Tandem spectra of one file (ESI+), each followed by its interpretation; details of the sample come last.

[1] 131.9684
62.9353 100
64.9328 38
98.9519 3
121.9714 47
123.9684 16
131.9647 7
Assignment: Likely inorganic or metal-containing ion. (p = 0.80). It comes off at 11.6 min.

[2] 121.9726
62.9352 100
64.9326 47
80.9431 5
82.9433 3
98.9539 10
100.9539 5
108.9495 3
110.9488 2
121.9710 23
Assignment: Likely inorganic or metal-containing ion. (p = 0.80). It comes off at 10.3 min.

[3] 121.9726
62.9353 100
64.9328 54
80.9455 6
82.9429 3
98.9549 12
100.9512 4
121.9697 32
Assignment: Likely inorganic or metal-containing ion. (p = 0.80). It comes off at 11.3 min.

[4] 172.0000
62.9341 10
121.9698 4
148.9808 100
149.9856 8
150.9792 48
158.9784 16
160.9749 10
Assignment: Likely inorganic or metal-containing ion. (p = 0.80). It comes off at 11.0 min.

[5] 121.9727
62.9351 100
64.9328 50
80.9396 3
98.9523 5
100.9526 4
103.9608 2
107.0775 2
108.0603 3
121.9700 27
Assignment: Likely inorganic or metal-containing ion. (p = 0.80). It comes off at 10.8 min.

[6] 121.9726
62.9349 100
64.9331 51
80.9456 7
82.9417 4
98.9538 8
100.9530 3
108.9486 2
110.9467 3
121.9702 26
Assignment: Likely inorganic or metal-containing ion. (p = 0.80). It comes off at 9.8 min.

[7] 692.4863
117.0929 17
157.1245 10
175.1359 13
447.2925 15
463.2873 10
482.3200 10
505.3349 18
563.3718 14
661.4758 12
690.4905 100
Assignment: Unknown. It comes off at 10.5 min.

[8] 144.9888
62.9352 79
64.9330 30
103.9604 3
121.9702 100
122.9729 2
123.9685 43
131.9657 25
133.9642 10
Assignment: Likely inorganic or metal-containing ion. (p = 0.80). It comes off at 10.3 min.

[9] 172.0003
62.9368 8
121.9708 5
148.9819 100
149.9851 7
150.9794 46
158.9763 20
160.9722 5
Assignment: Likely inorganic or metal-containing ion. (p = 0.80). It comes off at 11.7 min.

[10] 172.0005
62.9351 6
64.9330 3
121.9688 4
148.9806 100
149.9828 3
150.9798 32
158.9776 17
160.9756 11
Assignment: Likely inorganic or metal-containing ion. (p = 0.80). It comes off at 11.1 min.

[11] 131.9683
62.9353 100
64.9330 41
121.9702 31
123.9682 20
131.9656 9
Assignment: Likely inorganic or metal-containing ion. (p = 0.80). It comes off at 10.5 min.

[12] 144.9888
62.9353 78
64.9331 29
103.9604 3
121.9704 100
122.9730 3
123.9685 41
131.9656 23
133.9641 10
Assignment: Likely inorganic or metal-containing ion. (p = 0.80). It comes off at 10.8 min.

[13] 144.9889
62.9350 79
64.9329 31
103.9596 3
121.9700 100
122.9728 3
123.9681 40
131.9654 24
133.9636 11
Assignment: Likely inorganic or metal-containing ion. (p = 0.80). It comes off at 11.3 min.

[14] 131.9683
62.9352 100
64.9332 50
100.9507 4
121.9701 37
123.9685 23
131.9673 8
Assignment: Likely inorganic or metal-containing ion. (p = 0.80). It comes off at 9.9 min.

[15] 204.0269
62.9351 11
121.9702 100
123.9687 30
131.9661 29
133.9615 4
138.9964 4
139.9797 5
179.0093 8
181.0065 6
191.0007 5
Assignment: Likely inorganic or metal-containing ion. (p = 0.80). It comes off at 11.3 min.

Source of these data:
MS platform: impact
Preparation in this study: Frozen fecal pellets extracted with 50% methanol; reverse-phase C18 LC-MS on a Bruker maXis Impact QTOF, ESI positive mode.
Sample: run type: pooled QC; method: LC-MS C18 positive ESI, maXis Impact
